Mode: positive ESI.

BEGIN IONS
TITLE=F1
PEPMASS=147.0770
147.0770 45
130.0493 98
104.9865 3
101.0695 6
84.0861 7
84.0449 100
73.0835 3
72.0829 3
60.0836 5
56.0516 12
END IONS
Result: Likely Glutamine, NC(=O)CCC(N)C(=O)O (C5H10N2O3, [M+H]+). Likely class: Carboxylic acids and derivatives. A better scan would help confirm this. Observed at 0.4 min.
Candidates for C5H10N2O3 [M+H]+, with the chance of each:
Glutamine, NC(=O)CCC(N)C(=O)O: 85%
other: 15%

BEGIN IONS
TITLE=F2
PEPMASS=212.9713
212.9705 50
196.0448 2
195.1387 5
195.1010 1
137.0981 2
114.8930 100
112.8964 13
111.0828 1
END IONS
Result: Reads as inorganic or metal-containing ion. Observed at 0.4 min.

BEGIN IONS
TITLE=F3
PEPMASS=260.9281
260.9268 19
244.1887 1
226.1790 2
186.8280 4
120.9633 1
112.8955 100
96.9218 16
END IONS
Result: Reads as inorganic or metal-containing ion. Observed at 0.4 min.

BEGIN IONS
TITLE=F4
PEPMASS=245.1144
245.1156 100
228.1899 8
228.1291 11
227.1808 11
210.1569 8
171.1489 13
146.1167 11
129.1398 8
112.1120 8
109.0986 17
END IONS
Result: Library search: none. No confident formula. Small ions: 112.1120 C7H14N+. Observed at 0.5 min.

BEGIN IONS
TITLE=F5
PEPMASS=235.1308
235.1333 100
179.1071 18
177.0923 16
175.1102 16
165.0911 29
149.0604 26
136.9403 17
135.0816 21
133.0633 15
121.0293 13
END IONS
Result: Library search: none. No confident formula. Losses from the precursor: C2H4O2 to 175.1102. Observed at 0.6 min.

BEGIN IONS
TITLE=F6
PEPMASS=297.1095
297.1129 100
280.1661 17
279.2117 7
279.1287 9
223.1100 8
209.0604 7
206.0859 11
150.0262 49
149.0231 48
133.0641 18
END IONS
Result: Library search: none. No confident formula. Losses from the precursor: C2H2O3 to 223.1100. Observed at 0.5 min.

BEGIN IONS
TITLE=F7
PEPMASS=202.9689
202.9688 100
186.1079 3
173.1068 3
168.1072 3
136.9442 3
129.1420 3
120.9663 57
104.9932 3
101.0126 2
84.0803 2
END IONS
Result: Reads as salt cluster ion (C4H6O4Na2K+). Observed at 0.4 min.

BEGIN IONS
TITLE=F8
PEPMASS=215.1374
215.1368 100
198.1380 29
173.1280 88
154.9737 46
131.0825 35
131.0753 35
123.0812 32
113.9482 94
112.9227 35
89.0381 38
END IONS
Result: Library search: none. No confident formula. Losses from the precursor: C2H2O to 173.1280. Observed at 0.1 min.

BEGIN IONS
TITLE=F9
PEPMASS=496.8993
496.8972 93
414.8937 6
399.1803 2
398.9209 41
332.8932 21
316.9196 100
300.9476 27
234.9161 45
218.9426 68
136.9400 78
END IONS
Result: Reads as inorganic or metal-containing ion. Observed at 0.4 min.

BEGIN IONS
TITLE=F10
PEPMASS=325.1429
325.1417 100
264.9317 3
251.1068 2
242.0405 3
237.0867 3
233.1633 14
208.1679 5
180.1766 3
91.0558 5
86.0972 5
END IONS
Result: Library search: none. No confident formula. Small ions: 86.0972 C5H12N+. Possible markers: 86.0972 (leucine or isoleucine immonium). Observed at 0.5 min.

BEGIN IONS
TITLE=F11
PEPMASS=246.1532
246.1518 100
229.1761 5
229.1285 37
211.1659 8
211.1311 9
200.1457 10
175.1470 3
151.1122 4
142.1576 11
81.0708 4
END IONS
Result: Fragments: 200.1457 C11H22NS+, 151.1122 C10H15O+. Tentative composition C12H24NO2S+. Observed at 0.5 min.

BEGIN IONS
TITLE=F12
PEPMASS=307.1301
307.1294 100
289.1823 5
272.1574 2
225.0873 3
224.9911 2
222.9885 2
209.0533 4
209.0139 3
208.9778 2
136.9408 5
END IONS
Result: Tentative composition C15H19N2O5+. This spectrum alone may not be enough to confirm it. Observed at 0.5 min.

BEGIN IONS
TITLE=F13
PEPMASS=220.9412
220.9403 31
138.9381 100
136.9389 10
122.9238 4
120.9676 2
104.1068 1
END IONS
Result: Reads as inorganic or metal-containing ion. Observed at 0.4 min.

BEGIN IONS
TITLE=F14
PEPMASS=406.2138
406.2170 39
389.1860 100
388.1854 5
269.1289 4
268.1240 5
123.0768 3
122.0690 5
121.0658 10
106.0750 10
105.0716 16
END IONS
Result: Tentative composition C22H30NO6+. What was isolated is the M+2 isotope of that ion. Observed at 0.6 min.

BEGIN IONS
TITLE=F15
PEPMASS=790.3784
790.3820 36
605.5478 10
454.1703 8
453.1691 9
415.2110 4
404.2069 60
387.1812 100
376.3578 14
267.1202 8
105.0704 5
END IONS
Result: Ion C44H56NO12+, likely [2M+NH4]+ of C22H26O6; structure open. Another ion of the same compound would help confirm this. Observed at 0.6 min.

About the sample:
Source: Homo sapiens
Sample: dose: 200 uM; treatment: BSA-oleic acid; medium: delipidated serum DMEM; strain: HuH-7_Lok; time: 24 hours; genotype: mock; method: positive mode QTOF; material: cells
Study: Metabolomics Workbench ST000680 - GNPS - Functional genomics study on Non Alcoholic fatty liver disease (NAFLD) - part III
